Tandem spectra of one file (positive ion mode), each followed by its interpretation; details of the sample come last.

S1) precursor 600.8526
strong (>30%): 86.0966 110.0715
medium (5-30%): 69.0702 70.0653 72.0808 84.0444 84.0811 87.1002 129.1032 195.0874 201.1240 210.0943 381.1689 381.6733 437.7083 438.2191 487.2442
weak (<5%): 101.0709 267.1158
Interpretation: Fragments with one fitting formula: 110.0715 C5H8N3+, 86.0966 C5H12N+, 84.0811 C5H10N+, 84.0444 C4H6NO+, 72.0808 C4H10N+, 70.0653 C4H8N+, 69.0702 C5H9+. Formula: undetermined. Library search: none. The spectrum may be mixed. Retention time: 8.5 min. Collision energy 32.

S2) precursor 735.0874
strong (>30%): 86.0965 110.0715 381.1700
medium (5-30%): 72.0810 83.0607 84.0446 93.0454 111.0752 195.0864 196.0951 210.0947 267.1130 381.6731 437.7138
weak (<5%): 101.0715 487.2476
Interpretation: Fragments with one fitting formula: 110.0715 C5H8N3+, 86.0965 C5H12N+, 84.0446 C4H6NO+, 83.0607 C4H7N2+, 72.0810 C4H10N+. Formula: undetermined. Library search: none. The spectrum may be mixed. Retention time: 8.5 min. Collision energy 32.

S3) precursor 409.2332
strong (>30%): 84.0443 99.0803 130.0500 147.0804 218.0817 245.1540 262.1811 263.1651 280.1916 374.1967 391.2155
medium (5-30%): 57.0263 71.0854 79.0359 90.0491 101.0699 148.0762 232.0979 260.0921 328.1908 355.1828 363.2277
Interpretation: Precursor loses H2O + NH3 to 374.1967, C5H7NO3 to 280.1916. Fragments with one fitting formula: 130.0500 C5H8NO3+, 99.0803 C6H11O+, 84.0443 C4H6NO+, 71.0854 C5H11+. Formula: undetermined. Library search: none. The spectrum may be mixed. Retention time: 8.5 min. Collision energy 32.

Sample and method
Mass spectrometer: Thermo Q Exactive HF-X Orbitrap
Study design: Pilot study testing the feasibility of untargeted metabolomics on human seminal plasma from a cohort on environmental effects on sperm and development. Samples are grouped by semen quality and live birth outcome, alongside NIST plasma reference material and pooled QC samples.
Run type: pooled QC
Run details: chromatography: Reversed phase; Acquity UPLC HSS T3 C18 (100 x 2.1mm, 1.8um); material: Seminal plasma
Project: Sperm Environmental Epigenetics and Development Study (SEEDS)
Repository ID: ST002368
